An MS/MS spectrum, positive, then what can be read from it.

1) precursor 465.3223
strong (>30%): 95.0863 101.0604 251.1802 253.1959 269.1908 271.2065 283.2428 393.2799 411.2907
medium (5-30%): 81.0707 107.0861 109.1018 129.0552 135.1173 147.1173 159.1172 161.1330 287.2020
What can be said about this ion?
Losses from the precursor: 3 H2O to 411.2907. Ion C27H45O6+, likely [M+H]+ of C27H44O6; structure open. tR 13.2 min.

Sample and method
Sample origin: Mus musculus
Acquired on: Q-Exactive
Study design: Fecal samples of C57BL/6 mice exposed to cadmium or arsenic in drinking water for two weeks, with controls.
Time: 2 weeks exposure
Material: feces
Method: nanoLC Q-Exactive positive DDA
Strain: C57BL/6
Medium: drinking water
Study: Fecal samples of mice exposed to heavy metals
